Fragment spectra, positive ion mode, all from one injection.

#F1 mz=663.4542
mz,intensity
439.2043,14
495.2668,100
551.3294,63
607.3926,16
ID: [M+H]+ of C42H63O4P, probably Tris(2,4-di-tert-butylphenyl)phosphate, CC(C)(C)c1ccc(OP(=O)(Oc2ccc(C(C)(C)C)cc2C(C)(C)C)Oc2ccc(C(C)(C)C)cc2C(C)(C)C)c(C(C)(C)C)c1. Class: Organic phosphoric acids and derivatives. Confidence 0.80. Elutes at 62.1 min.
Peak assignments: 607.3926 = C38H56O4P+ | 551.3294 = C34H48O4P+ | 495.2668 = C30H40O4P+ | 439.2043 = C26H32O4P+
Candidates for C42H63O4P [M+H]+, with the chance of each: Tris(2,4-di-tert-butylphenyl)phosphate, CC(C)(C)c1ccc(OP(=O)(Oc2ccc(C(C)(C)C)cc2C(C)(C)C)Oc2ccc(C(C)(C)C)cc2C(C)(C)C)c(C(C)(C)C)c1, p=0.80 | tris(3,5-ditert-butylphenyl) phosphate, CC(C)(C)c1cc(OP(=O)(Oc2cc(C(C)(C)C)cc(C(C)(C)C)c2)Oc2cc(C(C)(C)C)cc(C(C)(C)C)c2)cc(C(C)(C)C)c1, p=0.04 | something else, p=0.16

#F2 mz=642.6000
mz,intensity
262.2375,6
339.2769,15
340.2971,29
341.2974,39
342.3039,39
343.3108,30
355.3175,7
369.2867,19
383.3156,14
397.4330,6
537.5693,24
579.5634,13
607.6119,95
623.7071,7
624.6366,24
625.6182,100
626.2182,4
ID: Best ion formula, uncertain: C39H80NO5+. This scan alone may not settle the call. Some main peaks are unassigned, so the spectrum may be mixed. Elutes at 62.7 min.

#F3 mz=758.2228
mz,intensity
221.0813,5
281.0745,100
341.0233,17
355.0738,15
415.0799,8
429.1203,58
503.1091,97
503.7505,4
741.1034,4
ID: Likely siloxane background ion. This scan alone may not settle the call. Confidence 0.93. Elutes at 62.6 min.

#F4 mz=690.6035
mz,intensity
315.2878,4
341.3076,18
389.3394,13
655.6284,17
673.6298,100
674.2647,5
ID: Ion formula C43H80NO5+; adduct and structure open. This scan alone may not settle the call. Some main peaks are unassigned, so the spectrum may be mixed. Elutes at 62.4 min.

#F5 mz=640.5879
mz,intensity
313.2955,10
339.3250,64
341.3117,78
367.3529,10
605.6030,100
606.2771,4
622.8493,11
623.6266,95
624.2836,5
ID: Ion formula C39H78NO5+; adduct and structure open. Some main peaks are unassigned, so the spectrum may be mixed. Elutes at 62.6 min.

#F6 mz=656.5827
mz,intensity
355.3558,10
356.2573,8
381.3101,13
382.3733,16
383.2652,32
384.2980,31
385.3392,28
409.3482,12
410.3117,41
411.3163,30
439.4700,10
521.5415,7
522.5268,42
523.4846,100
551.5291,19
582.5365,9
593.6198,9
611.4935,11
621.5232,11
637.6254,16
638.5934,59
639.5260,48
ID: Best ion formula, uncertain: C39H78NO6+. This scan alone may not settle the call. Elutes at 61.9 min.

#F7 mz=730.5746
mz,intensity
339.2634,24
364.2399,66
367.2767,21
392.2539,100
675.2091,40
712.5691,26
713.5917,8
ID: Ion formula C41H81NO7P+; adduct and structure open. This scan alone may not settle the call. Elutes at 62.0 min.

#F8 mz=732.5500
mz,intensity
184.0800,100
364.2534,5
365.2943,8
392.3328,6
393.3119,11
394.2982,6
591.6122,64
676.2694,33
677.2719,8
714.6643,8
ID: Best ion formula, uncertain: C40H79NO8P+. This scan alone may not settle the call. Elutes at 62.1 min.

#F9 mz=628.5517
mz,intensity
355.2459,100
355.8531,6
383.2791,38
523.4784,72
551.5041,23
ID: Ion formula C37H74NO6+; adduct and structure open. This scan alone may not settle the call. Some main peaks are unassigned, so the spectrum may be mixed. Elutes at 61.9 min.

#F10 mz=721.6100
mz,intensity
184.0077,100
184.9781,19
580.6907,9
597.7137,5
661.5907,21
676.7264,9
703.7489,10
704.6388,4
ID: Best ion formula, uncertain: C43H81N2O6+. This ion alone may not settle the call. Some main peaks are unassigned, so the spectrum may be mixed. Elutes at 62.7 min.

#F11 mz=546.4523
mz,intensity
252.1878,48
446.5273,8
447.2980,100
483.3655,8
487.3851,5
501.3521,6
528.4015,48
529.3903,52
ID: Ion formula C34H60NO4+; adduct and structure open. This scan alone may not settle the call. Some main peaks are unassigned, so the spectrum may be mixed. Elutes at 62.1 min.

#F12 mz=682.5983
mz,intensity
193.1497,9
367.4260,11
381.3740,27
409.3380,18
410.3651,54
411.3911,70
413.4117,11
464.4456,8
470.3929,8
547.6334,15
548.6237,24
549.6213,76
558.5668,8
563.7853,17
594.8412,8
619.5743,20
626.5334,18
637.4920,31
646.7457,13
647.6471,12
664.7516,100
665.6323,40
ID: Best ion formula, uncertain: C41H80NO6+. Elutes at 62.1 min.

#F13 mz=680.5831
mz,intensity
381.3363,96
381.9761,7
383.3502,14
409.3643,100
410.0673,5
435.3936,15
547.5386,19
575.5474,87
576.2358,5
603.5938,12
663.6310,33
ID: Ion formula C41H78NO6+; adduct and structure open. This scan alone may not settle the call. Elutes at 62.4 min.

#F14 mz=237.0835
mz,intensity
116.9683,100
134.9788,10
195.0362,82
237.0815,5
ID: Likely calcium adduct ion: CaC8H21O3S+. Confidence 0.93. Elutes at 61.7 min.

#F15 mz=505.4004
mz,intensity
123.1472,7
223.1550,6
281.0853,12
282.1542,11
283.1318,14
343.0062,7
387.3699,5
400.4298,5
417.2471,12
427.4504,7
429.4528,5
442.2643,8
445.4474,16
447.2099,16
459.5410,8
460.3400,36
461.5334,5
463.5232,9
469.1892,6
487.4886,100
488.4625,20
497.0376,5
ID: Best ion formula, uncertain: C30H53N2O4+. This scan alone may not settle the call. Some main peaks are unassigned, so the spectrum may be mixed. Elutes at 61.9 min.

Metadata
Organism: Mus musculus
MS platform: LTQ Orbitrap Velos
Material: lung
Method: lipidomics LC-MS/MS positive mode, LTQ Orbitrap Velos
Time: 1 days
Study: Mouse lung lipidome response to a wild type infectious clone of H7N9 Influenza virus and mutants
